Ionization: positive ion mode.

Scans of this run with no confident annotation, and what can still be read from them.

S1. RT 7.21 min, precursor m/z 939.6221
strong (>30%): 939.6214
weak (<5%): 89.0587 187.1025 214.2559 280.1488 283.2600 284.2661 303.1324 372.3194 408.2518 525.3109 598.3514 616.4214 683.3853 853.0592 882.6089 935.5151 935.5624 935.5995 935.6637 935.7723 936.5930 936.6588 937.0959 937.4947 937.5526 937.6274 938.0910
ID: Tentative composition C46H92NaO17+. A better scan would help confirm this.

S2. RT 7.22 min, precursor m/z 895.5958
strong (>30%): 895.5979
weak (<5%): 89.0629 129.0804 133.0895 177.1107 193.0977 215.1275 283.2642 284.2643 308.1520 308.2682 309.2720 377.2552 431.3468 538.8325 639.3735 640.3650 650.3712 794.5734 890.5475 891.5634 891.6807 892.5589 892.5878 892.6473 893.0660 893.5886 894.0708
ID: Tentative composition C44H88NaO16+. This ion alone may not settle the call.

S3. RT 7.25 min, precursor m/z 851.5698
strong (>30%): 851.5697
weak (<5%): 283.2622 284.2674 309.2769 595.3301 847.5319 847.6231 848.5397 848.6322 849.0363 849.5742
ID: Tentative composition C42H84NaO15+. This ion alone may not settle the call.

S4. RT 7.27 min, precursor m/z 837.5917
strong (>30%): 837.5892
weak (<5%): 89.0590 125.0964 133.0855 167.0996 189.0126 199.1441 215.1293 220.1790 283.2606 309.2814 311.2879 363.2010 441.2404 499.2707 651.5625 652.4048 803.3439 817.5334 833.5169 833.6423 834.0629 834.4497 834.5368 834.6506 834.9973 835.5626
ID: By mass alone: 133.0855 C6H13O3+, 125.0964 C8H13O+, 89.0590 C4H9O2+.

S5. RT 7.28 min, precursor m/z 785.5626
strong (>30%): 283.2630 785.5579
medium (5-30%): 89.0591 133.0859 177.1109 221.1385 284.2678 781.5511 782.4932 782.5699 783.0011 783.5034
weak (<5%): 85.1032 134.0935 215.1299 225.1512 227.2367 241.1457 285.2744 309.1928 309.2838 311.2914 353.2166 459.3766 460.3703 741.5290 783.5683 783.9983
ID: Tentative composition C40H81O14+. This ion alone may not settle the call.
Fragment ions: 89.0591 C4H9O2+; 133.0859 C6H13O3+; 177.1109 C8H17O4+; 221.1385 C10H21O5+; 283.2630 C18H35O2+; 785.5579 precursor

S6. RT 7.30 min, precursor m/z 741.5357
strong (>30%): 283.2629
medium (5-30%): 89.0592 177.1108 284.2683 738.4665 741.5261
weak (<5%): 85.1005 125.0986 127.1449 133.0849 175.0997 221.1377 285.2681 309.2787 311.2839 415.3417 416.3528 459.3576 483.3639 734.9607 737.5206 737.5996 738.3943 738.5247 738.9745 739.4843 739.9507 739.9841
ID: [M+H]+ of C38H76O13; a weak lead is CCCCCCCCCCCCCCCC(=O)OCCOCCOCCOCCOCCOCCOCCOCCOCCOCCOCCO or something close to it.
Structure candidates for C38H76O13 [M+H]+, most likely first: CCCCCCCCCCCCCCCC(=O)OCCOCCOCCOCCOCCOCCOCCOCCOCCOCCOCCO 0.67; not listed 0.33
Fragment ions: 89.0592 C4H9O2+; 133.0849 C6H13O3+; 283.2629 C18H35O2+; 741.5261 precursor

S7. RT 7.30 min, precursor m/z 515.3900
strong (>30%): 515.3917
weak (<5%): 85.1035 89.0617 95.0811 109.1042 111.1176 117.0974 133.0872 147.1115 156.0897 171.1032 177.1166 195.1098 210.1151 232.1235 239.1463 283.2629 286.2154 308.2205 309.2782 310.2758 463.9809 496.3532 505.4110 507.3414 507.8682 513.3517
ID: Tentative composition C27H56NaO7+. A better scan would help confirm this.

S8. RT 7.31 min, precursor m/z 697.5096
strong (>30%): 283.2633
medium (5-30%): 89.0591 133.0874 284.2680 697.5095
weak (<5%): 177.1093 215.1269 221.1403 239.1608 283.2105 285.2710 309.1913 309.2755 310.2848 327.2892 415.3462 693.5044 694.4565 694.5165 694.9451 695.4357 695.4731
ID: Tentative composition C36H73O12+. This ion alone may not settle the call.
Fragment ions: 89.0591 C4H9O2+; 283.2633 C18H35O2+; 697.5095 precursor

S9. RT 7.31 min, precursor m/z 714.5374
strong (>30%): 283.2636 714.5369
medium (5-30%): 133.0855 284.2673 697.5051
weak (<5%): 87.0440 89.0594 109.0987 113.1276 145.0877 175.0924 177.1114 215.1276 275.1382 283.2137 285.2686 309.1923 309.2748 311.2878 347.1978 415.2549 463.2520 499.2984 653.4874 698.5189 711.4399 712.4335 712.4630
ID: Likely CCCCCCCCCCCCCCCC(=O)OCCOCCOCCOCCOCCOCCOCCOCCOCCOCCO or a close isomer (C36H72O12, [M+NH4]+).
Structure candidates for C36H72O12 [M+NH4]+, most likely first: CCCCCCCCCCCCCCCC(=O)OCCOCCOCCOCCOCCOCCOCCOCCOCCOCCO 0.71; not listed 0.29
Fragment ions: 89.0594 C4H9O2+; 133.0855 C6H13O3+; 215.1276 C11H19O4+; 283.2636 C18H35O2+; 697.5051 C36H73O12+ (NH3 lost); 714.5369 precursor

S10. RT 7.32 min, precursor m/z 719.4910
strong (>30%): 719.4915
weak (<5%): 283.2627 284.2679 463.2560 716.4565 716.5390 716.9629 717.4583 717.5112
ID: Tentative composition C36H72NaO12+. A better scan would help confirm this.

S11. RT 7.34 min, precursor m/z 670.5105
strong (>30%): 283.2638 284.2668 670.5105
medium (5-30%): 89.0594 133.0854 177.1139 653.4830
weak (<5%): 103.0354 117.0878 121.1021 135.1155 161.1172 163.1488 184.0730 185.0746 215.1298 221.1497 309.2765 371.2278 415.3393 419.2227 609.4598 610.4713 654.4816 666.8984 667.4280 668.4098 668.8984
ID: [M+NH4]+ of C34H68O11; a weak lead is CCCCCCCCCCCCCCCC(=O)OCCOCCOCCOCCOCCOCCOCCOCCOCCO or something close to it. Likely class: Fatty Acyls.
Structure candidates for C34H68O11 [M+NH4]+, most likely first: CCCCCCCCCCCCCCCC(=O)OCCOCCOCCOCCOCCOCCOCCOCCOCCO 0.69; not listed 0.31
Fragment ions: 89.0594 C4H9O2+; 133.0854 C6H13O3+; 283.2638 C18H35O2+; 653.4830 C34H69O11+ (NH3 lost); 670.5105 precursor

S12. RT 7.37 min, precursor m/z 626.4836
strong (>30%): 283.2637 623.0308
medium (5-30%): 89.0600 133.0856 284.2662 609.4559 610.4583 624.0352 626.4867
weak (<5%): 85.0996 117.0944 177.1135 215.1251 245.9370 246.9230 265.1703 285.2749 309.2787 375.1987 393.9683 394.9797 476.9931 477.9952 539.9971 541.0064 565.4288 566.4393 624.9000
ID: [M+NH4]+ of C32H64O10; a weak lead is CCCCCCCCCCCCCCCC(=O)OCCOCCOCCOCCOCCOCCOCCOCCO or something close to it.
Structure candidates for C32H64O10 [M+NH4]+, most likely first: CCCCCCCCCCCCCCCC(=O)OCCOCCOCCOCCOCCOCCOCCOCCO 0.70; not listed 0.30
Fragment ions: 89.0600 C4H9O2+; 133.0856 C6H13O3+; 283.2637 C18H35O2+; 609.4559 C32H65O10+ (NH3 lost); 626.4867 precursor

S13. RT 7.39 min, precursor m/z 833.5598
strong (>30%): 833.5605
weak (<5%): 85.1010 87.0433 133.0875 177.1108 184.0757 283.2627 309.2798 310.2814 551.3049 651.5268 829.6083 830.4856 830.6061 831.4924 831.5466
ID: By mass alone: 87.0433 C4H7O2+, 85.1010 C6H13+.

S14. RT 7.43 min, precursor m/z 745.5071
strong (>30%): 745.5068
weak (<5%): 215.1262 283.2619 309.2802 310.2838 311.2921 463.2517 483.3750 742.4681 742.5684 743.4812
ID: Tentative composition C38H74NaO12+. A better scan would help confirm this.

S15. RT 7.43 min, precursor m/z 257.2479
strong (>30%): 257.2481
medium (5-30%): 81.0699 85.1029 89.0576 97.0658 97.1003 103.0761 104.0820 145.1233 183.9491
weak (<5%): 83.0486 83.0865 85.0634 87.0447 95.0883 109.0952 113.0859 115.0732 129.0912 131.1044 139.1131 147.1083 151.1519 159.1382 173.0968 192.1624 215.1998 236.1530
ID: Ion formula C16H33O2+; adduct and structure open.
